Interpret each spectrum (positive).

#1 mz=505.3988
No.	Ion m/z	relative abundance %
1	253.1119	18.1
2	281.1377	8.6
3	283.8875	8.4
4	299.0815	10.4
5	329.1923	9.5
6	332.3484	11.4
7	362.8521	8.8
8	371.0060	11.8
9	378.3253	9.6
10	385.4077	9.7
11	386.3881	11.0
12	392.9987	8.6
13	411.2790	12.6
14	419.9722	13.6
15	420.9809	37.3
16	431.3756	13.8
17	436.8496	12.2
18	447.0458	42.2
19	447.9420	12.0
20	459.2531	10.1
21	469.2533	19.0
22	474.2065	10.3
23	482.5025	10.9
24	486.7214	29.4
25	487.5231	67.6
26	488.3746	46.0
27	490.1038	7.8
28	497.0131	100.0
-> Tentative composition C30H53N2O4+. tR 28.9 min.

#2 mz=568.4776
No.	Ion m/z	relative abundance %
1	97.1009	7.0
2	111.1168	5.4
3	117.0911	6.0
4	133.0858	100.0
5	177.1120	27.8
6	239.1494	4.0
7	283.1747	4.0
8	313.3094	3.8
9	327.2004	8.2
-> Tentatively CCCCCCCCCCCCCCCCOCCOCCOCCOCCOCCOCCOCCO or a related isomer (C30H62O8, [M+NH4]+). Likely class: Organooxygen compounds. tR 10.5 min.
Peaks:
327.2004 C14H31O8+
283.1747 C12H27O7+
117.0911 C6H13O2+
111.1168 C8H15+
97.1009 C7H13+
Candidates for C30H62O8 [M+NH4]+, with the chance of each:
0.64 CCCCCCCCCCCCCCCCOCCOCCOCCOCCOCCOCCOCCO
0.36 none of these

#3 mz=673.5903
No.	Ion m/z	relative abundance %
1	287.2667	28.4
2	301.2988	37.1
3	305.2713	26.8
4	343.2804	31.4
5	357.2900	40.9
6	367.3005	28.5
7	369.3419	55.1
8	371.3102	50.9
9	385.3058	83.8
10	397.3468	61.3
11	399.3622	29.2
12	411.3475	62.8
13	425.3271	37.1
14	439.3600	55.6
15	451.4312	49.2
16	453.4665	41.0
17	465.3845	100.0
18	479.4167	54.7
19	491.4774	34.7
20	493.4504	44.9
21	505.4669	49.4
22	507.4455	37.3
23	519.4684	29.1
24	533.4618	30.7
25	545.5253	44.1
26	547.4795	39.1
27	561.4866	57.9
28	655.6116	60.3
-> The ion is C47H77O2+. Another ion of the same compound would help confirm this. Some main peaks are unassigned, so the spectrum may be mixed. tR 28.1 min.

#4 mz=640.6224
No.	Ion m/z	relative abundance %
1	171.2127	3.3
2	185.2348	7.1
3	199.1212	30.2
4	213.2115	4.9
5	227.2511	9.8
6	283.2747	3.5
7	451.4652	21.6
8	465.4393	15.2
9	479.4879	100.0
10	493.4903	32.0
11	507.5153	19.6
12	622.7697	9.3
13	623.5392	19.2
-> Tentative composition C40H82NO4+. tR 26.8 min.

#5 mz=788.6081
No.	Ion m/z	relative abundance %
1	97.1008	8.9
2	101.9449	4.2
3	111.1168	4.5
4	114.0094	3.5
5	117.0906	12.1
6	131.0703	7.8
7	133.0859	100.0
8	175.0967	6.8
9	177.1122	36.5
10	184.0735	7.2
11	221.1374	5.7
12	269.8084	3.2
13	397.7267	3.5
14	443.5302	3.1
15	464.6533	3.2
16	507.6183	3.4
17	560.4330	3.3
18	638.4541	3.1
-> Tentatively CCCCCCCCCCCCCCCCOCCOCCOCCOCCOCCOCCOCCOCCOCCOCCOCCOCCO or a related isomer (C40H82O13, [M+NH4]+). Likely class: Organooxygen compounds. tR 9.7 min.
Peaks:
221.1374 C10H21O5+
177.1122 C8H17O4+
175.0967 C8H15O4+
133.0859 C6H13O3+
131.0703 C6H11O3+
117.0906 C6H13O2+
111.1168 C8H15+
97.1008 C7H13+
Candidates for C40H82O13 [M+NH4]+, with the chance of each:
0.55 CCCCCCCCCCCCCCCCOCCOCCOCCOCCOCCOCCOCCOCCOCCOCCOCCOCCO
0.04 CCCCCCCCC(CCCCCC)COCCOCCOCCOCCOCCOCCOCCOCCOCCOCCOCCOCCO
0.41 none of these

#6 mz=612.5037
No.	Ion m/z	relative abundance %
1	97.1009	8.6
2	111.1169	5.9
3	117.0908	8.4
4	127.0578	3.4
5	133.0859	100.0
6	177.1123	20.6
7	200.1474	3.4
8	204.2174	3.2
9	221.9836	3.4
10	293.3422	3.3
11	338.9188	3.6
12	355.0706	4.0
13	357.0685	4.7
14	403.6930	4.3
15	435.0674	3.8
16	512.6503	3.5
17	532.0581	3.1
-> Small ions: 133.0859 C6H13O3+, 117.0908 C6H13O2+, 111.1169 C8H15+, 97.1009 C7H13+. No confident formula. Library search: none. tR 10.3 min.

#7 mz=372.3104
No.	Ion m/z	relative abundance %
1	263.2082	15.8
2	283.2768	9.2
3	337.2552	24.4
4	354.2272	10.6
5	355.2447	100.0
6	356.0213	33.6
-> Tentative composition C21H42NO4+. Some main peaks are unassigned, so the spectrum may be mixed. tR 8.5 min.

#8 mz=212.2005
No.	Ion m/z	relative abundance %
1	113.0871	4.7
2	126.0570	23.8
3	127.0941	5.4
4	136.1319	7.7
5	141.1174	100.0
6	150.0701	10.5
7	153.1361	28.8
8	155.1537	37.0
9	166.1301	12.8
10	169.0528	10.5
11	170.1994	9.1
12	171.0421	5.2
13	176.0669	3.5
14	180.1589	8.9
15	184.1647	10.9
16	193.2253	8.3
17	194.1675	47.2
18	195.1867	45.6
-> Tentative composition C13H26NO+. Some main peaks are unassigned, so the spectrum may be mixed. tR 31.3 min.

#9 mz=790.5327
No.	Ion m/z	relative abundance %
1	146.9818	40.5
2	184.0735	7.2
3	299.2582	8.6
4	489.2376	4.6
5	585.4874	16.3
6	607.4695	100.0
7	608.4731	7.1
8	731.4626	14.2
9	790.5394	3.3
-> Ion C43H78NNaO8P+, likely [M+Na]+ of C43H78NO8P; structure open. Likely class: Glycerophospholipids. tR 17.5 min.
Peaks:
790.5394 C43H78NNaO8P+ (precursor)
731.4626 C40H69NaO8P+ loss of C3H9N
489.2376 C25H39NaO6P+
299.2582 C18H35O3+
146.9818 C2H5NaO4P+

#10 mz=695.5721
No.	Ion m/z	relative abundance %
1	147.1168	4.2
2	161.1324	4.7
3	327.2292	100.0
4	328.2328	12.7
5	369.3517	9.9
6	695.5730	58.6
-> Likely the lipid CE 20:4 (C47H76O2, [M+Na]+). tR 28.1 min.
Peaks:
695.5730 C47H76NaO2+ (precursor)
369.3517 C27H45+
327.2292 C20H32NaO2+
161.1324 C12H17+
147.1168 C11H15+

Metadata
Organism or sample type: Homo sapiens
Material: plasma
Extract: modified Folch chloroform/methanol
Method: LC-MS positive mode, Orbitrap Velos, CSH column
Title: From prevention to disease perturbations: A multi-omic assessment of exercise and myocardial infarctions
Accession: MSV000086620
